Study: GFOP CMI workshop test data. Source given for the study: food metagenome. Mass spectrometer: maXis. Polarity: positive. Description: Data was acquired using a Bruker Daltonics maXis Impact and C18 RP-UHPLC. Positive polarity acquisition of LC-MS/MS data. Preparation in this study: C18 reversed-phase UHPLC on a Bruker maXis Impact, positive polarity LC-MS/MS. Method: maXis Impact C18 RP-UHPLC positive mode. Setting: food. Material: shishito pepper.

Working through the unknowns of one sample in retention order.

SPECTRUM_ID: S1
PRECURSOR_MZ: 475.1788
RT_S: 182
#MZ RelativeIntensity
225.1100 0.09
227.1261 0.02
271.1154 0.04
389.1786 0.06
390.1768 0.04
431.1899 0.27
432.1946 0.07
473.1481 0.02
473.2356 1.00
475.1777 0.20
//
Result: Tentative composition C19H32NaO12+. Some main peaks are unassigned, so the spectrum may be mixed.

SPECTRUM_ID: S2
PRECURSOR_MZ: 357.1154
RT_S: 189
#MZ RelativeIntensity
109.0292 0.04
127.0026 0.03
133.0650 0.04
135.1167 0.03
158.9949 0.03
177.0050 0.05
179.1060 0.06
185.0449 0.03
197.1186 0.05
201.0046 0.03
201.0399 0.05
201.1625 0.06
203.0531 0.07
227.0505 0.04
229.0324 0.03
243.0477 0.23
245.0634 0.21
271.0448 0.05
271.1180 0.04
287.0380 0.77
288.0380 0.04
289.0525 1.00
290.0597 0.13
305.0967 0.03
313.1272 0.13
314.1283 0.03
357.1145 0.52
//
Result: Likely formula C14H22O9 ([M+Na]+, ion C14H22NaO9+).
Candidates for C14H22O9 [M+Na]+, with the chance of each: 9% C=CC(C)(C)OC1OC(COC(=O)CC(=O)O)C(O)C(O)C1O (in silico) | 3% CC(C)=CCOC1OC(COC(=O)CC(=O)O)C(O)C(O)C1O (in silico) | 88% not listed
Peak assignments: 109.0292 C6H5O2+ | 179.1060 C11H15O2+ | 201.0399 C8H9O6+ | 203.0531 C6H12NaO6+ | 243.0477 C8H12NaO7+ | 245.0634 C8H14NaO7+ | 287.0380 C9H12NaO9+ | 289.0525 C9H14NaO9+ | 313.1272 C13H22NaO7+ | 357.1145 precursor

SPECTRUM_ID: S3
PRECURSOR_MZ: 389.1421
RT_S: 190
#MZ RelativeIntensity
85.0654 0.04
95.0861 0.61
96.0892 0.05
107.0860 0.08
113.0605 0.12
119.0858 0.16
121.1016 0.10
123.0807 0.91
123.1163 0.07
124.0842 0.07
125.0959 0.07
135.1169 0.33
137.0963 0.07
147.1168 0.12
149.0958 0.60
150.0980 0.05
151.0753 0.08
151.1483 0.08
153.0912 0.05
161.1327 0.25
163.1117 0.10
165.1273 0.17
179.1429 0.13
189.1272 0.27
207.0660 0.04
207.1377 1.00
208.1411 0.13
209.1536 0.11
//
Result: Formula candidates: C21H25O5S+ 0.48; C15H26NaO10+ 0.39. Small ions: 163.1117 C11H15O+, 161.1327 C12H17+, 151.1483 C11H19+, 147.1168 C11H15+, 137.0963 C9H13O+, 135.1169 C10H15+, 123.1163 C9H15+, 123.0807 C8H11O+, 121.1016 C9H13+, 119.0858 C9H11+, 113.0605 C6H9O2+, 107.0860 C8H11+, 95.0861 C7H11+.

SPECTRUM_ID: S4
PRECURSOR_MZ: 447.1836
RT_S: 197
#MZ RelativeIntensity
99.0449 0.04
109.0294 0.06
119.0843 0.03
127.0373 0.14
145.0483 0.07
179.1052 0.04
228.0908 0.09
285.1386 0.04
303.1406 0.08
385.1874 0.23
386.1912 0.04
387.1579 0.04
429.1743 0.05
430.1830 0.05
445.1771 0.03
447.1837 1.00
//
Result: Likely formula C18H32O11 ([M+Na]+, ion C18H32NaO11+). Likely class: Saccharolipids. This ion alone may not settle the call.
Peak assignments: 99.0449 C5H7O2+ | 109.0294 C6H5O2+ | 127.0373 C4H8NaO3+ | 145.0483 C4H10NaO4+ | 179.1052 C9H16NaO2+ | 303.1406 C12H24NaO7+ | 429.1743 C18H30NaO10+

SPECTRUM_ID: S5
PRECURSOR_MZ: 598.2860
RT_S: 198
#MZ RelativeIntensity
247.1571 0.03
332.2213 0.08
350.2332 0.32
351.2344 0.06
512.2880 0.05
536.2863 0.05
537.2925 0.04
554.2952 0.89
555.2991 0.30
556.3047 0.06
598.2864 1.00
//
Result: Tentative composition C29H44NO12+.
Peak assignments: 332.2213 C20H30NO3+ | 350.2332 C20H32NO4+ | 512.2880 C26H42NO9+ | 536.2863 C28H42NO9+ | 554.2952 C28H44NO10+ | 598.2864 precursor

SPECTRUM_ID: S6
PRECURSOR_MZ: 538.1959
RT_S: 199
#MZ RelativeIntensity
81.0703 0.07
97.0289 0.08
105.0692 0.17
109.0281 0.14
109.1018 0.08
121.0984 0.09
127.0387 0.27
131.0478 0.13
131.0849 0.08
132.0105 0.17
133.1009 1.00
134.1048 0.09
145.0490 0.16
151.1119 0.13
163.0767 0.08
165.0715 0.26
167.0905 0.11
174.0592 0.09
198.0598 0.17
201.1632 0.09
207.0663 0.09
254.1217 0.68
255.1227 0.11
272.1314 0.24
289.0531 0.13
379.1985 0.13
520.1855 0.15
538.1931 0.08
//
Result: Tentative composition C22H36NO12S+.
Peak assignments: 81.0703 C6H9+ | 97.0289 C5H5O2+ | 105.0692 C8H9+ | 109.0281 C6H5O2+ | 109.1018 C8H13+ | 127.0387 C6H7O3+ | 131.0849 C10H11+ | 133.1009 C10H13+ | 145.0490 C6H9O4+ | 151.1119 C10H15O+ | 174.0592 C7H12NO2S+ | 201.1632 C15H21+ | 207.0663 C11H11O4+ | 254.1217 C13H20NO2S+ | 272.1314 C13H22NO3S+ | 289.0531 C15H13O4S+ | 379.1985 C20H29NO6+• | 520.1855 C22H34NO11S+ | 538.1931 precursor

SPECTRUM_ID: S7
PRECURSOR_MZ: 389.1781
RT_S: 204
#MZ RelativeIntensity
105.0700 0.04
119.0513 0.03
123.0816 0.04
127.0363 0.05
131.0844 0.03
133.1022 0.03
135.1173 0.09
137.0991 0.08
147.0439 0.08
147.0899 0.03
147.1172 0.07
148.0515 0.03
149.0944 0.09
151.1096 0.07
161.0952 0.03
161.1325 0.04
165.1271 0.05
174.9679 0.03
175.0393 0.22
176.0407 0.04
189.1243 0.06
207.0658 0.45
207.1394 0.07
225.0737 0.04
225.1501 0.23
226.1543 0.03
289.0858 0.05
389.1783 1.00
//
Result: Small ions: 161.1325 C12H17+, 147.1172 C11H15+, 135.1173 C10H15+, 105.0700 C8H9+.

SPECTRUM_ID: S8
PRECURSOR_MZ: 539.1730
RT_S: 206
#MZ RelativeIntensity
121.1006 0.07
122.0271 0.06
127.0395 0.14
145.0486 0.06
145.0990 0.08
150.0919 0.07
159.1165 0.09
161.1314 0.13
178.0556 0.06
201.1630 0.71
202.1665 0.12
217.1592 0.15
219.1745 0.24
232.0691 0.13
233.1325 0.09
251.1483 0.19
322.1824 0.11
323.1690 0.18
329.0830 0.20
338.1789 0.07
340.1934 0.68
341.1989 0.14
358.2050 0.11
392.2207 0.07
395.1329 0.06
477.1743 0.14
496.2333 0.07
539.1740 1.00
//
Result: Tentative composition C23H32NaO13+. This spectrum alone may not be enough to confirm it.
Candidates for C23H32O13 [M+Na]+, with the chance of each: 28% COc1cc(C=CCO)cc(OC)c1OC1OC(COC(=O)CC(C)(O)CC(=O)O)C(O)C(O)C1O | 72% not listed
Peak assignments: 121.1006 C9H13+ | 127.0395 C6H7O3+ | 159.1165 C12H15+ | 201.1630 C15H21+ | 217.1592 C15H21O+ | 219.1745 C15H23O+ | 233.1325 C18H17+ | 251.1483 C11H23O6+ | 323.1690 C14H27O8+ | 477.1743 C22H30NaO10+ | 539.1740 precursor

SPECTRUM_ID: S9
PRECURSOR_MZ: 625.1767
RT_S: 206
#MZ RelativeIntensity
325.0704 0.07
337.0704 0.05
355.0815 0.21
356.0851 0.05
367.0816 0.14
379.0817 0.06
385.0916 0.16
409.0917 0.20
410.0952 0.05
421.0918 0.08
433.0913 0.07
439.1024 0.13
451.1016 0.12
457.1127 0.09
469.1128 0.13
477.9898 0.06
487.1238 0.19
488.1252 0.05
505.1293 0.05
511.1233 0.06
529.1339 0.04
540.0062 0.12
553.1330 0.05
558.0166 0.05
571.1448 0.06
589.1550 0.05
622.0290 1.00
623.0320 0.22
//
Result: The ion is C28H33O16+. Some main peaks are unassigned, so the spectrum may be mixed.

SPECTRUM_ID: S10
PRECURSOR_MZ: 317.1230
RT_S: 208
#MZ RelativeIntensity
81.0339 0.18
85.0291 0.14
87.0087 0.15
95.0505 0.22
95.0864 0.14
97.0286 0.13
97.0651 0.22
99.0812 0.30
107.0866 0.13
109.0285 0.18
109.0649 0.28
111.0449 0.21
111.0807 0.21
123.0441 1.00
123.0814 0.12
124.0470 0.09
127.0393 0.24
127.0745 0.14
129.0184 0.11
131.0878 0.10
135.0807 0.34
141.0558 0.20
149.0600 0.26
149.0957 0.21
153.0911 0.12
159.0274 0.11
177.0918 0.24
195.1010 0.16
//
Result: Likely formula C14H20O8 ([M+H]+, ion C14H21O8+).
Peak assignments: 81.0339 C5H5O+ | 85.0291 C4H5O2+ | 87.0087 C3H3O3+ | 95.0864 C7H11+ | 97.0286 C5H5O2+ | 97.0651 C6H9O+ | 99.0812 C6H11O+ | 107.0866 C8H11+ | 109.0285 C6H5O2+ | 109.0649 C7H9O+ | 111.0449 C6H7O2+ | 111.0807 C7H11O+ | 123.0441 C7H7O2+ | 123.0814 C8H11O+ | 127.0393 C6H7O3+ | 129.0184 C5H5O4+ | 135.0807 C9H11O+ | 149.0600 C9H9O2+ | 149.0957 C10H13O+ | 153.0911 C9H13O2+ | 177.0918 C11H13O2+ | 195.1010 C11H15O3+

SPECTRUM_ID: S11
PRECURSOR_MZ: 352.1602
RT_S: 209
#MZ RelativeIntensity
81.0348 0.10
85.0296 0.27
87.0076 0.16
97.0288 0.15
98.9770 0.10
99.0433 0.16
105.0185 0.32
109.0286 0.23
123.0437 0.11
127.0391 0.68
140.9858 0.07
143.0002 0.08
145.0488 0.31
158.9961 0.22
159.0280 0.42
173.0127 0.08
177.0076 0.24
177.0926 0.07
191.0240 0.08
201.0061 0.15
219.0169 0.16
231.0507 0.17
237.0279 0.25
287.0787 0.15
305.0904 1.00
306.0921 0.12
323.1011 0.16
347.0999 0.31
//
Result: Likely formula C14H22O9 ([M+NH4]+, ion C14H26NO9+).

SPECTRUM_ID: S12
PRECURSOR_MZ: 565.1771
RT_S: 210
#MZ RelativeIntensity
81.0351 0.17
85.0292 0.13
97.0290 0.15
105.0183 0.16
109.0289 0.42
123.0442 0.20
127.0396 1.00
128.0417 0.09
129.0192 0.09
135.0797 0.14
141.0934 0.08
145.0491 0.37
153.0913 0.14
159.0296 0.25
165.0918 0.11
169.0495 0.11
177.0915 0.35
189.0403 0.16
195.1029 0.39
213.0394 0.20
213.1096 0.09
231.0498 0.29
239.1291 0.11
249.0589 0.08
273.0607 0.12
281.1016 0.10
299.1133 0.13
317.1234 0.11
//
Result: Small ions: 165.0918 C10H13O2+, 127.0396 C6H7O3+, 123.0442 C7H7O2+, 109.0289 C6H5O2+, 105.0183 C3H5O4+, 97.0290 C5H5O2+, 85.0292 C4H5O2+.

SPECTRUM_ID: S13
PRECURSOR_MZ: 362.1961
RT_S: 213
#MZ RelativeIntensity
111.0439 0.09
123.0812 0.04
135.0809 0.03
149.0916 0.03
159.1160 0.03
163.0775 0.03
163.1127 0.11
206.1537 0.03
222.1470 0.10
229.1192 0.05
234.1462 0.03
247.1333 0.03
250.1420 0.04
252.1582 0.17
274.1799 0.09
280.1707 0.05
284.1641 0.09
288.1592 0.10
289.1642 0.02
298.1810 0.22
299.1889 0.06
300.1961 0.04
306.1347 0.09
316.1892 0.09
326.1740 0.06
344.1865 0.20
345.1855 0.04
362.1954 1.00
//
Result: Likely formula C20H27NO5 ([M+H]+, ion C20H28NO5+).
Peak assignments: 111.0439 C6H7O2+ | 123.0812 C8H11O+ | 135.0809 C9H11O+ | 159.1160 C12H15+ | 163.1127 C11H15O+ | 206.1537 C13H20NO+ | 247.1333 C15H19O3+ | 274.1799 C17H24NO2+ | 280.1707 C19H22NO+ | 284.1641 C18H22NO2+ | 288.1592 C17H22NO3+ | 298.1810 C19H24NO2+ | 299.1889 C19H25NO2+• | 300.1961 C19H26NO2+ | 306.1347 C16H20NO5+ | 326.1740 C20H24NO3+ | 344.1865 C20H26NO4+ | 362.1954 precursor

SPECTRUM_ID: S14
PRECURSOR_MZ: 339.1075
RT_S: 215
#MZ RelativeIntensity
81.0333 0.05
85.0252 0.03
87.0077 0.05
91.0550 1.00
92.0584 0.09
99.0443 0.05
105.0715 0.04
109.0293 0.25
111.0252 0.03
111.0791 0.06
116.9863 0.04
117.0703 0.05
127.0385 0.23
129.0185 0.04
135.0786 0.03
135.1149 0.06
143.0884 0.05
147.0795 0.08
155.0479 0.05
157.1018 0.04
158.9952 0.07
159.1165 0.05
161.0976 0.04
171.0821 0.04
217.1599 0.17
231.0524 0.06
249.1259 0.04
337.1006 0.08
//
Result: Small ions: 91.0550 C7H7+, 81.0333 C5H5O+. Possible markers: 91.0550 (benzyl or tropylium).

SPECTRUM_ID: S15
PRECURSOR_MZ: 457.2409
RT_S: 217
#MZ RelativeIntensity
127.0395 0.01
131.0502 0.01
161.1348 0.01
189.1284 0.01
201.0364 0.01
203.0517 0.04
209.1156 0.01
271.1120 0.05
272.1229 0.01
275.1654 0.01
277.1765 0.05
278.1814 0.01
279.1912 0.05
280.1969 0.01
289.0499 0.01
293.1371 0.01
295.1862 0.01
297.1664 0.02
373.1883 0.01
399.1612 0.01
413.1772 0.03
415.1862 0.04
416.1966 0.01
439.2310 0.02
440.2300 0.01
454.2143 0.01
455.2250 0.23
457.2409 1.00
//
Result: Likely formula C21H38O9 ([M+Na]+, ion C21H38NaO9+).
